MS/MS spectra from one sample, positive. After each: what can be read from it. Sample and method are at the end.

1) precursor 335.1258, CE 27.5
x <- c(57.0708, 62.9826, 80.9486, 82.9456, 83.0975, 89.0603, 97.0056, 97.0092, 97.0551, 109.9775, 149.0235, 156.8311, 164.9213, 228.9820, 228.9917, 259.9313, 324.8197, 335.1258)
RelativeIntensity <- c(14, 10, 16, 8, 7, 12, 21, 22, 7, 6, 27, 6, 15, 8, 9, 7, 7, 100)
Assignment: Composition C19H20NaO4+; not identified further. This ion alone may not settle the call. RT 5.1 min.

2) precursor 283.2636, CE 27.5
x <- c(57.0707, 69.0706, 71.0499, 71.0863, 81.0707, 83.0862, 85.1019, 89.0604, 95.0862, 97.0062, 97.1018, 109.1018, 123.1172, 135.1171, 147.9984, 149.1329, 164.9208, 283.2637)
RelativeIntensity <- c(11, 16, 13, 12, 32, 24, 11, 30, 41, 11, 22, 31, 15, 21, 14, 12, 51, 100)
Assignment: Likely formula C18H34O2 ([M+H]+, ion C18H35O2+). (p = 0.77). RT 5.1 min.
Annotated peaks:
57.0707 C4H9+
69.0706 C5H9+
71.0499 C4H7O+
71.0863 C5H11+
81.0707 C6H9+
83.0862 C6H11+
85.1019 C6H13+
95.0862 C7H11+
97.1018 C7H13+
109.1018 C8H13+
123.1172 C9H15+
135.1171 C10H15+
149.1329 C11H17+
283.2637 C18H35O2+ (precursor)

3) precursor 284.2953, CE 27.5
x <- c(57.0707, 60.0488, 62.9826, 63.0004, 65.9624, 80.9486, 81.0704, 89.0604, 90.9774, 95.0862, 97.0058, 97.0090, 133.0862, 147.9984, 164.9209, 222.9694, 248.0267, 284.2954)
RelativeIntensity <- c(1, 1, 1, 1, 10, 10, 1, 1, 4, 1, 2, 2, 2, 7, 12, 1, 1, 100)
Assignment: Small ions: 81.0704 C6H9+. The spectrum may be mixed. RT 5.2 min.

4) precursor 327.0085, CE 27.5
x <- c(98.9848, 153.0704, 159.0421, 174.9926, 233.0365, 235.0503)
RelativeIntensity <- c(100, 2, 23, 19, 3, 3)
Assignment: Tentative composition C9H19Cl3O4P+. RT 5.2 min.

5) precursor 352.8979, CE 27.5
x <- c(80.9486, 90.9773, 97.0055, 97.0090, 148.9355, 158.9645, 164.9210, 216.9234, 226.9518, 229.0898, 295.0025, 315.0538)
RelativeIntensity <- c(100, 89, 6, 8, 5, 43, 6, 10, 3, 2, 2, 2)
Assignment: Likely inorganic or metal-containing ion. (p = 0.80). RT 5.2 min.

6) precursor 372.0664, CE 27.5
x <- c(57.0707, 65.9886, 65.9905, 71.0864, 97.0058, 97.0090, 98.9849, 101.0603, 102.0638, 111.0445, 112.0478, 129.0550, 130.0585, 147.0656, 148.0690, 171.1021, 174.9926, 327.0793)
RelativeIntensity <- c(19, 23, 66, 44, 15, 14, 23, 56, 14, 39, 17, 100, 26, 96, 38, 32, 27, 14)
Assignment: Small ions: 171.1021 C9H15O3+, 147.0656 C6H11O4+, 129.0550 C6H9O3+, 111.0445 C6H7O2+, 101.0603 C5H9O2+. The spectrum may be mixed. RT 5.2 min.

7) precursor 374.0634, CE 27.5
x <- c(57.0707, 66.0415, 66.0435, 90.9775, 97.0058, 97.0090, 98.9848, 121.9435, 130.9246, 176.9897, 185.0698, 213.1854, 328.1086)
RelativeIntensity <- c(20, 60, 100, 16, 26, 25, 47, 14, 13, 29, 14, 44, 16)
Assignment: Likely inorganic or metal-containing ion. A better scan would help confirm this. (p = 0.78). RT 5.2 min.

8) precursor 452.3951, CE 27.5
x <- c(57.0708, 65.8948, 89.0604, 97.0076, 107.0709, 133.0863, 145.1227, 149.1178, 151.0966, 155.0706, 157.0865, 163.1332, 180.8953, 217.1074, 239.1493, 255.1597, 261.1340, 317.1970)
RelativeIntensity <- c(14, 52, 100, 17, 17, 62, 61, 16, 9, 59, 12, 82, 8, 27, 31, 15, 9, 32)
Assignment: Likely formula C24H50O6 ([M+NH4]+, ion C24H54NO6+). (p = 0.78) The spectrum may be mixed. RT 5.2 min.
Annotated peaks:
57.0708 C4H9+
107.0709 C4H11O3+
145.1227 C8H17O2+
149.1178 C7H17O3+
151.0966 C6H15O4+
155.0706 C8H11O3+
157.0865 C8H13O3+
163.1332 C8H19O3+
239.1493 C10H23O6+
Ranked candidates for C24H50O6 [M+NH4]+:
CCCCCCCCCCCCCCOCCOCCOCCOCCOCCO: 0.19
CCCCCCCCCCOCCOCCOCCOCCOCCOCCCC: 0.09
something else: 0.72

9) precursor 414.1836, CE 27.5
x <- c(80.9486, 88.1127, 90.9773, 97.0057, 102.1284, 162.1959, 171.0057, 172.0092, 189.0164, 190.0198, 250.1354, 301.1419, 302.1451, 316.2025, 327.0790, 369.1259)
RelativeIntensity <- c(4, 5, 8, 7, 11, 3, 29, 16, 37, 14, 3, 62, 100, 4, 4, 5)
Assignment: Small ions: 102.1284 C6H16N+, 88.1127 C5H14N+. The spectrum may be mixed. RT 5.2 min.

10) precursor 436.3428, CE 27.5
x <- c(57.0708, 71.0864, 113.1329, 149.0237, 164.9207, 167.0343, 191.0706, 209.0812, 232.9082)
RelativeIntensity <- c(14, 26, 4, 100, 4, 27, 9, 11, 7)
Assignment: Likely formula C26H42O4 ([M+NH4]+, ion C26H46NO4+). Class: Benzene and substituted derivatives. (p = 0.91). RT 5.2 min.
Annotated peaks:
57.0708 C4H9+
71.0864 C5H11+
149.0237 C8H5O3+
167.0343 C8H7O4+
191.0706 C11H11O3+
209.0812 C11H13O4+
Ranked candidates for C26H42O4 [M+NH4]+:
Dinonyl phthalate, CCCCCCCCCOC(=O)c1ccccc1C(=O)OCCCCCCCCC: 0.11
Octyl decyl phthalate, CCCCCCCCCCOC(=O)c1ccccc1C(=O)OCCCCCCCC: 0.05
1-O-heptyl 2-O-undecyl benzene-1,2-dicarboxylate, CCCCCCCCCCCOC(=O)c1ccccc1C(=O)OCCCCCCC: 0.04
bis(2-ethylheptyl) benzene-1,2-dicarboxylate, CCCCCC(CC)COC(=O)c1ccccc1C(=O)OCC(CC)CCCCC: 0.03
something else: 0.77

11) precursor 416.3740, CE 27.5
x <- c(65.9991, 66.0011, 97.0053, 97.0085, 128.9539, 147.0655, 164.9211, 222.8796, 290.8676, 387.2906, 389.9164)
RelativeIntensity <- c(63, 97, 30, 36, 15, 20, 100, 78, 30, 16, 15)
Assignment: Tentative composition C24H50NO4+. A better scan would help confirm this. Some main peaks are unassigned, so the spectrum may be mixed. RT 5.2 min.

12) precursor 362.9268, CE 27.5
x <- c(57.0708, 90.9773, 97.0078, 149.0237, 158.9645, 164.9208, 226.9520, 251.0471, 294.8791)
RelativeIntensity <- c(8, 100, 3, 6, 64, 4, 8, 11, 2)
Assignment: Probably not a sample metabolite as such: salt cluster ion, C5H5O10Na6+. (p = 0.94). RT 5.2 min.

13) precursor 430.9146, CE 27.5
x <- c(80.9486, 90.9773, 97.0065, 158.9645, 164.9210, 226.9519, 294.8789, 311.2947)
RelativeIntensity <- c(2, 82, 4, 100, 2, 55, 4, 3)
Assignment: Probably not a sample metabolite as such: salt cluster ion, C6H6O12Na7+. (p = 0.84). RT 5.2 min.

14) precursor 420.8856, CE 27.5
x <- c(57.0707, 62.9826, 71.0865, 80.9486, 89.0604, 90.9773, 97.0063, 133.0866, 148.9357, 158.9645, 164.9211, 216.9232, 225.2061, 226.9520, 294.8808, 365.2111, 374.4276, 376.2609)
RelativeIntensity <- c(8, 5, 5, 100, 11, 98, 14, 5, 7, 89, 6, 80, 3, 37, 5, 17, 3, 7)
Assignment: Likely inorganic or metal-containing ion. (p = 0.80). RT 5.2 min.

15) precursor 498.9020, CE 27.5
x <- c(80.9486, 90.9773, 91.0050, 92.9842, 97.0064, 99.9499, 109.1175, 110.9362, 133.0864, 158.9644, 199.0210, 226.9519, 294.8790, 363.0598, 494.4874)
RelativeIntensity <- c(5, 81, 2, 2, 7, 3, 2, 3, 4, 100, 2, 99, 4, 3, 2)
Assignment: Probably not a sample metabolite as such: salt cluster ion, C7H3O10F6Na6+. (p = 0.96). RT 5.2 min.

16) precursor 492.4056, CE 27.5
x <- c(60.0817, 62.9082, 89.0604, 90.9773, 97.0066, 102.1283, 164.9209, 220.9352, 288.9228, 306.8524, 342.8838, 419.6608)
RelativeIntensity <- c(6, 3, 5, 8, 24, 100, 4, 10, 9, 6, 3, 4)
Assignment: Tentative composition C30H54NO4+. (p = 0.82). RT 5.2 min.
Annotated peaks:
60.0817 C3H10N+
102.1283 C6H16N+

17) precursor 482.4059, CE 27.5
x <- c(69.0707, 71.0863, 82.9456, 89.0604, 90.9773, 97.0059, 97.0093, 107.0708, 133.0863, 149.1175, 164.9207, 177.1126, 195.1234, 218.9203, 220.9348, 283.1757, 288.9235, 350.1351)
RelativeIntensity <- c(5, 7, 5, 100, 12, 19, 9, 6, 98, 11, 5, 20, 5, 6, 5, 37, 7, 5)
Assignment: Likely formula C25H52O7 ([M+NH4]+, ion C25H56NO7+). Class: Organooxygen compounds. (p = 0.89). RT 5.2 min.
Annotated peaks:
69.0707 C5H9+
71.0863 C5H11+
107.0708 C4H11O3+
149.1175 C7H17O3+
195.1234 C8H19O5+
283.1757 C12H27O7+
Ranked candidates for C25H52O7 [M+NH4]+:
CCCCCCCCCCCCCOCCOCCOCCOCCOCCOCCO: 0.27
CCCCCCCCCCCC(C)OCCOCCOCCOCCOCCOCCO (in silico): 0.08
something else: 0.65

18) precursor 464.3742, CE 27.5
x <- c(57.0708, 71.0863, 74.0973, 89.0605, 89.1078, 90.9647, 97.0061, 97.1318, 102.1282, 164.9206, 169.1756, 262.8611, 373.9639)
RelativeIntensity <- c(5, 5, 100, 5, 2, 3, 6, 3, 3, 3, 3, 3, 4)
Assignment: Tentative composition C28H50NO4+. (p = 0.81). RT 5.2 min.
Annotated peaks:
57.0708 C4H9+
71.0863 C5H11+

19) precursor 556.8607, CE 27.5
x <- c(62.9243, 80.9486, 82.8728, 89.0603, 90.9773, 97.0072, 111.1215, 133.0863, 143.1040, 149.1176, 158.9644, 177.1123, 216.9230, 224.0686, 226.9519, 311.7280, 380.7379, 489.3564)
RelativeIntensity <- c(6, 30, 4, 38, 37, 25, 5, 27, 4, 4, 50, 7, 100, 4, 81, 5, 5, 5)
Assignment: Likely inorganic or metal-containing ion. (p = 0.80). RT 5.2 min.

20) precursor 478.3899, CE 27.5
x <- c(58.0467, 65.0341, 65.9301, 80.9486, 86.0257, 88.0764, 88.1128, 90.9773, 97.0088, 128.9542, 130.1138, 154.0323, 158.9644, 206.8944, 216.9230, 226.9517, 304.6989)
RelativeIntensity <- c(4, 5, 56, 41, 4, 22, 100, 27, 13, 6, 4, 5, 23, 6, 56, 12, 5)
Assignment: Tentative composition C29H52NO4+. A better scan would help confirm this. Some main peaks are unassigned, so the spectrum may be mixed. RT 5.2 min.

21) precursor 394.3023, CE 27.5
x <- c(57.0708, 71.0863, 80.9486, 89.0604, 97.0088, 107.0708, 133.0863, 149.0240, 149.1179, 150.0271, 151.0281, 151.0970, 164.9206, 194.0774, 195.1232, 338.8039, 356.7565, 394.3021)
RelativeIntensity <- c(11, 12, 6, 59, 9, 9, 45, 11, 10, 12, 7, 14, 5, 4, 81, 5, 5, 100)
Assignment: Small ions: 151.0970 C6H15O4+, 149.1179 C7H17O3+, 133.0863 C6H13O3+, 107.0708 C4H11O3+, 89.0604 C4H9O2+. Often a marker: 133.0863 (polyethylene glycol unit), 89.0604 (polyethylene glycol unit); isomers are possible. The spectrum may be mixed. RT 5.2 min.

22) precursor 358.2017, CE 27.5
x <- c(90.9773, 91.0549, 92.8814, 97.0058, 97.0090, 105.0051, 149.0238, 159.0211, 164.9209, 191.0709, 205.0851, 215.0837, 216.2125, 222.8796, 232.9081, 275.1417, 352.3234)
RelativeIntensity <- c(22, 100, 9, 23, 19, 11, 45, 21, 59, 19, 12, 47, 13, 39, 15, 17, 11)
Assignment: Tentative composition C21H28NO4+. A better scan would help confirm this. Some main peaks are unassigned, so the spectrum may be mixed. RT 5.3 min.

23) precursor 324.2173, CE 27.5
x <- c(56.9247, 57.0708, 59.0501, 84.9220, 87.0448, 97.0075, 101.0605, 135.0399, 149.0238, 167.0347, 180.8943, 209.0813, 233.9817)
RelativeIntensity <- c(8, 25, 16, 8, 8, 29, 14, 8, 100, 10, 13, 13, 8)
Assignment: Likely formula C18H26O4 ([M+NH4]+, ion C18H30NO4+). Class: Benzene and substituted derivatives. (p = 0.72). RT 5.3 min.
Annotated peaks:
57.0708 C4H9+
59.0501 C3H7O+
87.0448 C4H7O2+
101.0605 C5H9O2+
149.0238 C8H5O3+
167.0347 C8H7O4+
209.0813 C11H13O4+
Ranked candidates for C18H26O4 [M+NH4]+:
2-O-heptyl 1-O-propyl benzene-1,2-dicarboxylate, CCCCCCCOC(=O)c1ccccc1C(=O)OCCC: 0.16
CCCOC(=O)c1ccccc1C(=O)OC(C(C)C)C(C)C: 0.06
4-O-heptyl 1-O-propyl benzene-1,4-dicarboxylate, CCCCCCCOC(=O)c1ccc(C(=O)OCCC)cc1: 0.05
3-O-heptyl 1-O-propyl benzene-1,3-dicarboxylate, CCCCCCCOC(=O)c1cccc(C(=O)OCCC)c1: 0.03
something else: 0.70

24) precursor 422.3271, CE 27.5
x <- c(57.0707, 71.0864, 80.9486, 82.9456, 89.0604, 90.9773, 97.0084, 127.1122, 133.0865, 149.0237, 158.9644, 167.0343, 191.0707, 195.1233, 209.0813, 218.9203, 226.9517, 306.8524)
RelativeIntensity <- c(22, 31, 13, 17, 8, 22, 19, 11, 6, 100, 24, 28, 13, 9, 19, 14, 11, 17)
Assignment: Likely formula C25H40O4 ([M+NH4]+, ion C25H44NO4+). Class: Benzene and substituted derivatives. (p = 0.71). RT 5.3 min.
Annotated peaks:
57.0707 C4H9+
71.0864 C5H11+
127.1122 C8H15O+
149.0237 C8H5O3+
167.0343 C8H7O4+
191.0707 C11H11O3+
209.0813 C11H13O4+
Ranked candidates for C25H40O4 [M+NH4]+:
3-O-nonyl 1-O-octyl benzene-1,3-dicarboxylate, CCCCCCCCCOC(=O)c1cccc(C(=O)OCCCCCCCC)c1: 0.04
1-O-propyl 3-O-tetradecyl benzene-1,3-dicarboxylate, CCCCCCCCCCCCCCOC(=O)c1cccc(C(=O)OCCC)c1: 0.04
1-O-propyl 4-O-tetradecyl benzene-1,4-dicarboxylate, CCCCCCCCCCCCCCOC(=O)c1ccc(C(=O)OCCC)cc1: 0.04
something else: 0.88

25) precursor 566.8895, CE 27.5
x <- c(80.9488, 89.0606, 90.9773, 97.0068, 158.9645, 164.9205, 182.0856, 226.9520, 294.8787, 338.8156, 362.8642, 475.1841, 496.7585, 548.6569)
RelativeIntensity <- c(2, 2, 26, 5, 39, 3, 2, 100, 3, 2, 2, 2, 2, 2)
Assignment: Likely inorganic or metal-containing ion. (p = 0.80). RT 5.3 min.

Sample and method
Organism or sample type: Homo sapiens
Acquired on: Thermo Q Exactive Orbitrap
Preparation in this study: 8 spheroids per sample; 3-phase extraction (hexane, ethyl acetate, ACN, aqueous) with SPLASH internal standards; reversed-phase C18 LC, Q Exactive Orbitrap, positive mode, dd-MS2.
Time: day 19
Method: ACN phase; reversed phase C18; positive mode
Extract: ACN phase
Treatment: adipogenic differentiation cocktail
Material: Adipocyte spheroids
Strain: TERT-hWA
Dataset: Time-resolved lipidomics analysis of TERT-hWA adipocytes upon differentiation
